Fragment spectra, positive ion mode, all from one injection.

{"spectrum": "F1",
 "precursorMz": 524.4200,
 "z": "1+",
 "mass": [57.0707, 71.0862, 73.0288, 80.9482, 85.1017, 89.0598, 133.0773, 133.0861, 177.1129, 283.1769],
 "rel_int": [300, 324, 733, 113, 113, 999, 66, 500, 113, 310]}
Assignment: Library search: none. No formula scored well. RT = 5.8 min

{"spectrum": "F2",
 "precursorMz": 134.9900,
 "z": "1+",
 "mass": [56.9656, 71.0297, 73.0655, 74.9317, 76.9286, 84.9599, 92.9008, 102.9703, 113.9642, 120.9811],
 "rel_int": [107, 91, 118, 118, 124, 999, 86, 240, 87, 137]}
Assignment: Reads as inorganic or metal-containing ion. RT = 3.6 min

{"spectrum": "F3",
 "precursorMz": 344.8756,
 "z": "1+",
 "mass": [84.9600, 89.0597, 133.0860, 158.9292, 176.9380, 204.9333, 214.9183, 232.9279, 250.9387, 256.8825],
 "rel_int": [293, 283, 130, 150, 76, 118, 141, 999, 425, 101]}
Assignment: Reads as inorganic or metal-containing ion. RT = 3.6 min

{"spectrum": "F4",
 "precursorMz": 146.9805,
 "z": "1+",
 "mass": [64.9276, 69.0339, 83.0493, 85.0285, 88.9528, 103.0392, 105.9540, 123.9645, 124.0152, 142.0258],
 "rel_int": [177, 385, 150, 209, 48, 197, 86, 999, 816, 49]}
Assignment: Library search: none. No formula scored well. RT = 4.4 min

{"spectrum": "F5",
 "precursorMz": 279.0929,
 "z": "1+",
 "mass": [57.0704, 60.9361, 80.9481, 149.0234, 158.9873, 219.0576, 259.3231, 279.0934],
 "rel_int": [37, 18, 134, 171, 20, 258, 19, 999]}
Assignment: The ion is C18H16OP+. RT = 4.7 min

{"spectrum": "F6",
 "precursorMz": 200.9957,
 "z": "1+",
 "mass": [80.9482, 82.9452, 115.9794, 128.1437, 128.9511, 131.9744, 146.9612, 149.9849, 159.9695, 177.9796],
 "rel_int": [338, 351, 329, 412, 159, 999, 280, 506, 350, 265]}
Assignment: Reads as inorganic or metal-containing ion. RT = 5.2 min

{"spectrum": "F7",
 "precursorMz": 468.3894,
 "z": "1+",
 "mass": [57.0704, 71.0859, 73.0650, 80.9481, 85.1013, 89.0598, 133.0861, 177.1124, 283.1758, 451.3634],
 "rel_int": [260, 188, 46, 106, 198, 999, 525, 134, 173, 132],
 "label": ["C4H9+", "C5H11+", "C4H9O+", "", "C6H13+", "", "", "", "C12H27O7+", "C24H51O7+"]}
Assignment: [M+NH4]+ of C24H50O7; a weak lead is Hexaethylene glycol monododecyl ether, CCCCCCCCCCCCOCCOCCOCCOCCOCCOCCO or something close to it. RT = 5.4 min.
Possible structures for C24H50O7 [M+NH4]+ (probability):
  0.34 Hexaethylene glycol monododecyl ether, CCCCCCCCCCCCOCCOCCOCCOCCOCCOCCO
  0.66 other

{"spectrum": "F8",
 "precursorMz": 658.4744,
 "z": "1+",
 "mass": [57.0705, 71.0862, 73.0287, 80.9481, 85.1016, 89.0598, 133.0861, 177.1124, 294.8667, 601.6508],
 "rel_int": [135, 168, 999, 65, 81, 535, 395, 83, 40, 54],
 "label": ["C4H9+", "C5H11+", "C3H5O2+", "", "C6H13+", "C4H9O2+", "C6H13O3+", "C8H17O4+", "", ""]}
Assignment: Best ion formula, uncertain: C32H68NO12+. RT = 5.4 min

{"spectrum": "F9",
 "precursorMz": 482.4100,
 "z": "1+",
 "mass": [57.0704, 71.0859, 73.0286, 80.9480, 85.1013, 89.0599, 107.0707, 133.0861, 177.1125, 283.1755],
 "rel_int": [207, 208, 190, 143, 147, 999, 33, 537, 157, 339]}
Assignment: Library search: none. No formula scored well. RT = 5.5 min

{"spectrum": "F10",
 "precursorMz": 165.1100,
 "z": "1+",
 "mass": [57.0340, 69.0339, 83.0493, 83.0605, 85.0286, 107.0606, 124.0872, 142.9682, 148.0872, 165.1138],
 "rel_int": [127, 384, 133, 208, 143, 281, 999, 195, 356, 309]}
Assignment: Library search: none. No formula scored well. RT = 4.4 min

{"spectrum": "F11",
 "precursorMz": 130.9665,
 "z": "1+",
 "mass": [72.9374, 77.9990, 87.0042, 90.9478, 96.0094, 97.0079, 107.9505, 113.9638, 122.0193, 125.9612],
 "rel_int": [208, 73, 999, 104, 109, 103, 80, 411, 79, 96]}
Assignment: Reads as iron adduct ion (FeC2H5NO2+). RT = 3.8 min

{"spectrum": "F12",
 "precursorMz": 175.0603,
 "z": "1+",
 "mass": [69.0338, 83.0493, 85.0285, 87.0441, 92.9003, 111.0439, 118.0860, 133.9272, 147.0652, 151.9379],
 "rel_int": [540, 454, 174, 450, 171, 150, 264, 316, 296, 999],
 "label": ["C4H5O+", "C5H7O+", "C4H5O2+", "C4H7O2+", "", "C6H7O2+", "", "", "C6H11O4+", ""]}
Assignment: Likely formula C7H10O5 ([M+H]+, ion C7H11O5+). RT = 5.0 min.
Possible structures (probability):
  0.24 O=COC1COC2C(O)COC12 as [M+H]+
  0.06 [2-(3,4-dihydroxyoxolan-2-yl)-2-hydroxyethyl] formate, O=COCC(O)C1OCC(O)C1O as [M+H-H2O]+
  0.06 3,5,10,11-tetraoxatricyclo[6.2.1.02,6]undecan-7-ol, OC1C2COC(O2)C2OCOC12 as [M+H]+
  0.64 other

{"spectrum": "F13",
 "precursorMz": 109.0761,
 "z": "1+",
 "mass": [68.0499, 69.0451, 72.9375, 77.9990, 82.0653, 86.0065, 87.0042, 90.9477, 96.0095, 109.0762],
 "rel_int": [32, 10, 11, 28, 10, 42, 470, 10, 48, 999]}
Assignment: Likely formula C6H8N2 ([M+H]+, ion C6H9N2+). RT = 5.7 min

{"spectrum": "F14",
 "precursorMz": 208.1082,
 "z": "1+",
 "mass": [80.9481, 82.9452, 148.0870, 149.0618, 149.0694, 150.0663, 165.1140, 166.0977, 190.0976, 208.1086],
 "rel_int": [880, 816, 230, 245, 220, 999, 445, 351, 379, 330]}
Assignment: Likely formula C10H13N3O2 ([M+H]+, ion C10H14N3O2+). RT = 5.8 min

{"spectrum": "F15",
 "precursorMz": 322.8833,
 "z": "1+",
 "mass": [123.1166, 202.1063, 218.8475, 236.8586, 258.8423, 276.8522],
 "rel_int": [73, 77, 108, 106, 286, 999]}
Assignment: Reads as inorganic or metal-containing ion. RT = 3.3 min

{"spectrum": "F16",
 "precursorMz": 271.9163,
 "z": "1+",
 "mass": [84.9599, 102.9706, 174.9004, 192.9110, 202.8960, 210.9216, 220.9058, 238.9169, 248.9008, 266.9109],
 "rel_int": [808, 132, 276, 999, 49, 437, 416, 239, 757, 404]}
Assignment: Reads as inorganic or metal-containing ion. RT = 3.9 min

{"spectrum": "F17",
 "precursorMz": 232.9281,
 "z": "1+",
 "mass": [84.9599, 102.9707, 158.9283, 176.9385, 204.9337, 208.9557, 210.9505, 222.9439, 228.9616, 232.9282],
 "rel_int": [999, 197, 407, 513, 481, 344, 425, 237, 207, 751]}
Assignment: Reads as inorganic or metal-containing ion. RT = 3.5 min

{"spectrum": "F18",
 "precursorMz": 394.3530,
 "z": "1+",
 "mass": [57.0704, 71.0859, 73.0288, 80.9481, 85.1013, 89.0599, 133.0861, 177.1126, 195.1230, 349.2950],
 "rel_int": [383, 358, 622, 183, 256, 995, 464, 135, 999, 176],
 "label": ["C4H9+", "C5H11+", "C3H5O2+", "", "C6H13+", "", "", "", "C8H19O5+", "C19H41O5+"]}
Assignment: Likely formula C21H44O5 ([M+NH4]+, ion C21H48NO5+). RT = 5.5 min.
Possible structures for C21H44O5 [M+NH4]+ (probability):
  0.30 2-[2-[2-(2-tridecoxyethoxy)ethoxy]ethoxy]ethanol, CCCCCCCCCCCCCOCCOCCOCCOCCO
  0.70 other

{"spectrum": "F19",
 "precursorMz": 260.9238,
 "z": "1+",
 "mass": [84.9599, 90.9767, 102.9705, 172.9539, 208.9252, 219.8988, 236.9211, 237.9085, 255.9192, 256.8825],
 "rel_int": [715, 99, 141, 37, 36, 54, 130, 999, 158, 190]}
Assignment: Reads as inorganic or metal-containing ion. RT = 3.5 min

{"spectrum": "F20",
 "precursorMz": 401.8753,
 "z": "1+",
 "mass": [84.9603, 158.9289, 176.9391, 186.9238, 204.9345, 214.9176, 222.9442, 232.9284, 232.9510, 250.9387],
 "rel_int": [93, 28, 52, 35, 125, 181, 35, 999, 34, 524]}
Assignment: Reads as inorganic or metal-containing ion. RT = 3.5 min

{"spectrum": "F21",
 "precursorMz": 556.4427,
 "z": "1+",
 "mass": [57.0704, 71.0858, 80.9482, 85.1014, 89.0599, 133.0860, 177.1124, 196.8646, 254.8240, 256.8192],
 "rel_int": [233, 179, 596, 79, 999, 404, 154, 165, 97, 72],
 "label": ["C4H9+", "C5H11+", "", "C6H13+", "C4H9O2+", "C6H13O3+", "C8H17O4+", "", "", ""]}
Assignment: [M+NH4]+ of C28H58O9; a weak lead is Octaethylene glycol monododecyl ether, CCCCCCCCCCCCOCCOCCOCCOCCOCCOCCOCCOCCO or something close to it. Class: Organooxygen compounds. RT = 5.4 min.
Possible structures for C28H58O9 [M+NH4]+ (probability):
  0.41 Octaethylene glycol monododecyl ether, CCCCCCCCCCCCOCCOCCOCCOCCOCCOCCOCCOCCO
  0.59 other

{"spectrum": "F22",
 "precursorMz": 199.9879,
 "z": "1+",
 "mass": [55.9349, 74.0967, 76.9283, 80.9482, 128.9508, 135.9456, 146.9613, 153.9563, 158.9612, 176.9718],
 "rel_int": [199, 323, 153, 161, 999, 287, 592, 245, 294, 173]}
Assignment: Reads as inorganic or metal-containing ion. RT = 4.6 min

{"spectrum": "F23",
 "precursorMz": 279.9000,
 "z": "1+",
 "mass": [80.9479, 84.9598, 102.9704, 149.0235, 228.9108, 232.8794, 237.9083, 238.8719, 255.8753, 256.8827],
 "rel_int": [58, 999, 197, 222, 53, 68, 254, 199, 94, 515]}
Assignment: Reads as inorganic or metal-containing ion. RT = 3.6 min

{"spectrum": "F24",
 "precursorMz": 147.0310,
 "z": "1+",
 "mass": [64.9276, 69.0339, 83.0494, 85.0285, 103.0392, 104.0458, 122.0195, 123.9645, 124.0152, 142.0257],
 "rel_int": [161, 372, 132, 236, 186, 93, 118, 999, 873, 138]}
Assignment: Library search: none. No formula scored well. RT = 4.4 min

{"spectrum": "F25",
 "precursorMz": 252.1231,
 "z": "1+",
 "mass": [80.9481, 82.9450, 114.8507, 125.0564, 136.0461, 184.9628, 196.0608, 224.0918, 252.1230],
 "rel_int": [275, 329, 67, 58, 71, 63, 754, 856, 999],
 "label": ["", "", "", "", "", "", "C9H10NO4+", "C11H14NO4+", "C13H18NO4+ precursor"]}
Assignment: [M+H]+ of C13H17NO4; a weak lead is CCOC(=O)c1cc(C(=O)OCC)c(C)nc1C or something close to it. RT = 4.9 min.
Possible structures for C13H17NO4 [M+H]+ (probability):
  0.42 CCOC(=O)c1cc(C(=O)OCC)c(C)nc1C
  0.58 other

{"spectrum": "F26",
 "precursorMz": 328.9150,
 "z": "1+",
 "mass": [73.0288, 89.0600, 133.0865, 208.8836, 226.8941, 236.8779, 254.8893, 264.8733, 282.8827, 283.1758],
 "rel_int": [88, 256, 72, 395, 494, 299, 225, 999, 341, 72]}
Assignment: Reads as inorganic or metal-containing ion. RT = 3.7 min

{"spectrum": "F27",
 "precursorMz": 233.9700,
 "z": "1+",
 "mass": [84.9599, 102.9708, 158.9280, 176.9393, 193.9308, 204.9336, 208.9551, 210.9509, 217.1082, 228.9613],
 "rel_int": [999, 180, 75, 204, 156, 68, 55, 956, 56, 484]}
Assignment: Reads as inorganic or metal-containing ion. RT = 3.7 min

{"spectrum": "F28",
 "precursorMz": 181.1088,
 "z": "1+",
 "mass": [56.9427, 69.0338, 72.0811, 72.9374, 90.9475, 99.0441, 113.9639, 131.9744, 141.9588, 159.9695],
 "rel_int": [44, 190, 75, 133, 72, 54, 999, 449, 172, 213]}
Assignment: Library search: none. No formula scored well. RT = 4.9 min

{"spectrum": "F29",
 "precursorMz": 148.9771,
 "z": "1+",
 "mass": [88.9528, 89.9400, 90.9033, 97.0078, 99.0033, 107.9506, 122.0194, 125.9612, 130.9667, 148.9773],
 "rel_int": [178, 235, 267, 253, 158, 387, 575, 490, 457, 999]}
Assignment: Reads as inorganic or metal-containing ion. RT = 3.7 min

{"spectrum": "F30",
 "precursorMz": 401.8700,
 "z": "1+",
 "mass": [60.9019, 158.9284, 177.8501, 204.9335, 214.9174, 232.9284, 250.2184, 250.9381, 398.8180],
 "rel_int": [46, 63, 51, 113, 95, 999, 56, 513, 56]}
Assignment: Reads as inorganic or metal-containing ion. RT = 3.7 min

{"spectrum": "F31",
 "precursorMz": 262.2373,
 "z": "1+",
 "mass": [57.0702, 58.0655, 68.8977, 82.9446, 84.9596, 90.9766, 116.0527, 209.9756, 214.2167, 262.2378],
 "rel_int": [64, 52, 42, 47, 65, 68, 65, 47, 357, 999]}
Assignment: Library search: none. Formula candidates: C14H32NO3+ 0.35. RT = 4.6 min

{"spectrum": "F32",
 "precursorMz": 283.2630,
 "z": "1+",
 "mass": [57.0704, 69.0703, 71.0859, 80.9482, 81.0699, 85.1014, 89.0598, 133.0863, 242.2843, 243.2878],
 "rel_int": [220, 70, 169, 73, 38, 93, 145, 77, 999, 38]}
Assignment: Best ion formula, uncertain: C18H35O2+. Much of the strong signal is not assigned to this ion. RT = 5.4 min

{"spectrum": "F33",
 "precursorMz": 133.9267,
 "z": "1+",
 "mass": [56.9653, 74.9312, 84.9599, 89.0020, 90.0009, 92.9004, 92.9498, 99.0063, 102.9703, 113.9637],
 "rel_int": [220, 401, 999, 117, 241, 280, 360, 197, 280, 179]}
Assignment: Reads as inorganic or metal-containing ion. RT = 3.5 min

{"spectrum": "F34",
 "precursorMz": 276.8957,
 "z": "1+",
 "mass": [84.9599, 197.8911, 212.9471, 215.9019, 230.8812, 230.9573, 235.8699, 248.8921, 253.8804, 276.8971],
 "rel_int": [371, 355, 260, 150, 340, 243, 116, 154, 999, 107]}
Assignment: Reads as inorganic or metal-containing ion. RT = 3.6 min

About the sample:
Instrument: Q Exactive
Run type: blank
Method: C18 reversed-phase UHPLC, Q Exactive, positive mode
Study: EMP 500 Metabolomics
Accession: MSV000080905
